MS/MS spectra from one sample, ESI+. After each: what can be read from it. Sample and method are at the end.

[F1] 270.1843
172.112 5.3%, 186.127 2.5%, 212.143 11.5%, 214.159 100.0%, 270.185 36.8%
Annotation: C18H24NO+; most likely C18H23NO as [M+H]+. No structure assigned. Class: Indoles and derivatives. Confidence 0.88. tR 5.6 min.
Peak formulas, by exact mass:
  172.112 C12H14N+
  212.143 C15H18N+
  214.159 C15H20N+
  270.185 C18H24NO+ (precursor)

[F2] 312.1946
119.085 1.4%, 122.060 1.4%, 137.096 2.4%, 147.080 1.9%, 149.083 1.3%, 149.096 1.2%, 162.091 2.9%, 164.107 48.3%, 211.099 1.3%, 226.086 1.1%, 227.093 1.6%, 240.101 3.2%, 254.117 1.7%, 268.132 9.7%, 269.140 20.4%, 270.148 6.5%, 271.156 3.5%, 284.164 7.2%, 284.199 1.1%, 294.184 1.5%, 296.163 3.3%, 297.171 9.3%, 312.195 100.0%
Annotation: Tentatively CC1=CC(=O)C(C(C)C)=CC1=Nc1cc(C(C)C)c(O)cc1C or a related isomer (C20H25NO2, [M+H]+). Confidence 0.51. tR 5.5 min.
Peak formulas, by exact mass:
  137.096 C9H13O+
  162.091 C10H12NO+
  164.107 C10H14NO+
  240.101 C15H14NO2+
  268.132 C17H18NO2+
  269.140 C17H19NO2+•
  270.148 C17H20NO2+
  284.164 C18H22NO2+
  296.163 C19H22NO2+
  297.171 C19H23NO2+•
  312.195 C20H26NO2+ (precursor)
Structure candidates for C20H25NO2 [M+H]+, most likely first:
  CC1=CC(=O)C(C(C)C)=CC1=Nc1cc(C(C)C)c(O)cc1C (41%)
  none of these (59%)

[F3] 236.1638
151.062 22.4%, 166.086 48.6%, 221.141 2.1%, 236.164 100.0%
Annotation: [M+H]+ of C14H21NO2; best candidate, uncertain: Padimate A, CCCCCOC(=O)c1ccc(N(C)C)cc1. Class: Benzene and substituted derivatives. Confidence 0.63. tR 5.4 min.
Peak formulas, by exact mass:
  151.062 C8H9NO2+•
  166.086 C9H12NO2+
  236.164 C14H22NO2+ (precursor)
Structure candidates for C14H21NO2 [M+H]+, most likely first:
  Padimate A, CCCCCOC(=O)c1ccc(N(C)C)cc1 (78%)
  3-methylbutyl 3-(dimethylamino)benzoate, CC(C)CCOC(=O)c1cccc(N(C)C)c1 (4%)
  none of these (18%)

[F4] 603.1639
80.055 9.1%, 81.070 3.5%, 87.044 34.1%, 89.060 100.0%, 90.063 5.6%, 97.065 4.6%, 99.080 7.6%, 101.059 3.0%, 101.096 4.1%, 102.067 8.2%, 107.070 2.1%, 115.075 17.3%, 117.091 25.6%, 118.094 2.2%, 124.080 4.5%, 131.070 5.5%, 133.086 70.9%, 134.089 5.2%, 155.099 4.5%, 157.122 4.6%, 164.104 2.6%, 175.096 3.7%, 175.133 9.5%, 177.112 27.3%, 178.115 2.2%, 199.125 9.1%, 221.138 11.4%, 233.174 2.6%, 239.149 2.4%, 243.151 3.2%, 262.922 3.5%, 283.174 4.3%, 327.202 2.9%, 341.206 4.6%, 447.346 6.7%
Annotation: By mass alone: 89.060 C4H9O2+, 87.044 C4H7O2+. Often a marker: 89.060 (polyethylene glycol unit); isomers are possible. tR 5.6 min.

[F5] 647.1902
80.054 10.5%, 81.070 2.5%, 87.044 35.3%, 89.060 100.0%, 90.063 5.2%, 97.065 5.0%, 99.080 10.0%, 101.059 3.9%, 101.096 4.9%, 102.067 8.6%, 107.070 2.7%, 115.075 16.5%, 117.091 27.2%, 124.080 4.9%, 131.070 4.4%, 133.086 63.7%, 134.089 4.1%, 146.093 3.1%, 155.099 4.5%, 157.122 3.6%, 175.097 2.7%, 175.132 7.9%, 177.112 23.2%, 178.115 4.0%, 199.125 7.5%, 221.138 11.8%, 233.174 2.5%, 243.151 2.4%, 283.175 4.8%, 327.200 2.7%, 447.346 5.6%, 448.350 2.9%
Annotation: By mass alone: 89.060 C4H9O2+, 87.044 C4H7O2+. Often a marker: 89.060 (polyethylene glycol unit); isomers are possible. Ranked ion formulas (unconfirmed): C38H31O10+ (80% of fragment height). tR 5.5 min.

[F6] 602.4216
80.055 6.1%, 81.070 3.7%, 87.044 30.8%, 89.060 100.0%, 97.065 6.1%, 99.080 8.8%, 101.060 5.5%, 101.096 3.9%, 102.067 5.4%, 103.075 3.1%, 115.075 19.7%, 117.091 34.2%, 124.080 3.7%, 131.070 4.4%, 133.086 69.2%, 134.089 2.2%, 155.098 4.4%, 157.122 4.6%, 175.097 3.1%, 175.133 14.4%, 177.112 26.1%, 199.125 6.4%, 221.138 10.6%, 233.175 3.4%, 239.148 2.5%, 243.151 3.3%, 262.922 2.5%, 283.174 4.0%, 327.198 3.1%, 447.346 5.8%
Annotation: By mass alone: 89.060 C4H9O2+, 87.044 C4H7O2+. Often a marker: 89.060 (polyethylene glycol unit); isomers are possible. Ranked ion formulas (unconfirmed): C32H60NO9+ (87% of fragment height). tR 5.6 min.

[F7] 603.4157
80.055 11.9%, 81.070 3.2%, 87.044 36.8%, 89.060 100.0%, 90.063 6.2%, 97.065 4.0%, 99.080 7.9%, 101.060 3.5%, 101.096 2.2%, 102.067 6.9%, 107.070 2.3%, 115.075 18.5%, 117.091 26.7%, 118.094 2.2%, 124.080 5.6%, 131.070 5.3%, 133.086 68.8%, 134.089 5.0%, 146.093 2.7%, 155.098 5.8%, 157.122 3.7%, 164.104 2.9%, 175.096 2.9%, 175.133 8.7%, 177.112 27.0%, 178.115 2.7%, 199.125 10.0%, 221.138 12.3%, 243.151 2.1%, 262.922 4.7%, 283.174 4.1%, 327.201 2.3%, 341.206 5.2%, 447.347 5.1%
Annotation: By mass alone: 89.060 C4H9O2+, 87.044 C4H7O2+. Often a marker: 89.060 (polyethylene glycol unit); isomers are possible. tR 5.6 min.

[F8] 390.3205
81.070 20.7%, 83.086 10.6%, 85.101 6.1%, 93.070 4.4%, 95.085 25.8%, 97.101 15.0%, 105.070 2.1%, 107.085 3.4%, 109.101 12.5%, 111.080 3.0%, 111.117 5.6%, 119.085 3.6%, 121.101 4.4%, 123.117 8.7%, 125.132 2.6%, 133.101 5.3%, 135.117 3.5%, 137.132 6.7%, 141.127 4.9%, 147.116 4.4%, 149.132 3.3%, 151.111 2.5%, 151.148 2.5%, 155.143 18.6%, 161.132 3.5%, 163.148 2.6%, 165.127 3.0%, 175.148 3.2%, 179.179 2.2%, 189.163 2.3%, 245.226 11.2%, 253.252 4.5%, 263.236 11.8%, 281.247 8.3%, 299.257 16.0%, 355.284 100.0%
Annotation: Likely the lipid MG 18:1;O (C21H40O5, [M+NH4]+). Confidence 0.74. tR 5.5 min.
Peak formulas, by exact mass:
  81.070 C6H9+
  83.086 C6H11+
  85.101 C6H13+
  93.070 C7H9+
  95.085 C7H11+
  97.101 C7H13+
  109.101 C8H13+
  111.117 C8H15+
  121.101 C9H13+
  123.117 C9H15+
  133.101 C10H13+
  137.132 C10H17+
  141.127 C9H17O+
  147.116 C11H15+
  155.143 C10H19O+
  245.226 C18H29+
  253.252 C17H33O+
  263.236 C18H31O+
  281.247 C18H33O2+
  299.257 C18H35O3+
  355.284 C21H39O4+

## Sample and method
Organism or sample type: Homo sapiens
Acquired on: Q Exactive
Study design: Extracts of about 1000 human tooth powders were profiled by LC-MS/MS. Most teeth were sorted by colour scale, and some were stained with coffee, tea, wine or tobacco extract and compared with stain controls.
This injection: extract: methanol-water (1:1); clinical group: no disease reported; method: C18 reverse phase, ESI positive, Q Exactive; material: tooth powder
Study: phase2 1000 teeth
